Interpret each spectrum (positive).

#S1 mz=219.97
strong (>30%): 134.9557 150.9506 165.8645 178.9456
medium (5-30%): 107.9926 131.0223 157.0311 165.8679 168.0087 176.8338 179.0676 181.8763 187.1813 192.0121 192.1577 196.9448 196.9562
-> Likely inorganic or metal-containing ion. tR 0.5 min.

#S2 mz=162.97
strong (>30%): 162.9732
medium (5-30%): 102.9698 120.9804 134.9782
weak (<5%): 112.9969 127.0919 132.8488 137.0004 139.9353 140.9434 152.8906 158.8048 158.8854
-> Likely inorganic or metal-containing ion. tR 0.5 min.

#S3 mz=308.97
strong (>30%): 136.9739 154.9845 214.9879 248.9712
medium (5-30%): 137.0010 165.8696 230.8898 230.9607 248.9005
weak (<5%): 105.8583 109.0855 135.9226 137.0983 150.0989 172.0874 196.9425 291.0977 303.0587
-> Likely inorganic or metal-containing ion. tR 1.3 min.

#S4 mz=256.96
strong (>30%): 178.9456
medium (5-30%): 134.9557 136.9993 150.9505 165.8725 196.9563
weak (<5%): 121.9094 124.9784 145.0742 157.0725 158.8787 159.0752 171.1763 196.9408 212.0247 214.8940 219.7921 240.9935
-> Likely inorganic or metal-containing ion. tR 1.6 min.

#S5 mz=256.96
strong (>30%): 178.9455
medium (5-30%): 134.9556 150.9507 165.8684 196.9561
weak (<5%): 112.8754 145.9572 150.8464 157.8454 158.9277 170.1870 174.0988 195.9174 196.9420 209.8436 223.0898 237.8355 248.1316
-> Likely inorganic or metal-containing ion. tR 1.3 min.

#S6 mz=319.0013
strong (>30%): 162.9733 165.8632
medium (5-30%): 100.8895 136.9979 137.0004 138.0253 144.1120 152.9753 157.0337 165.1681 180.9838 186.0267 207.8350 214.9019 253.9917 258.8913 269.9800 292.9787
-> Likely inorganic or metal-containing ion. tR 0.6 min.

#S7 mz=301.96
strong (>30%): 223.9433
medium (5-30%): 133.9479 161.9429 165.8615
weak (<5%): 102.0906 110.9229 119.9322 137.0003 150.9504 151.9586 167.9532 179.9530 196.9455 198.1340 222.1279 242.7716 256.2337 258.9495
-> Likely inorganic or metal-containing ion. This scan alone may not settle the call. tR 0.4 min.

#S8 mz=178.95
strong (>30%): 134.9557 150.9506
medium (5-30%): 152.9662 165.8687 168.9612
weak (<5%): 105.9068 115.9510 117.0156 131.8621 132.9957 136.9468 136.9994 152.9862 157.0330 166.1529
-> Likely inorganic or metal-containing ion. tR 1.3 min.

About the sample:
Organism: Paenibacillus larvae
Mass spectrometer: LTQ Orbitrap XL
Method: HCD fragmentation
Strain: 04-309
Dataset: Extracts and Fractions from Paenibacillus larvae
Tags: Sevadicin, Paenilarvin, Paenibacillus larvae
MassIVE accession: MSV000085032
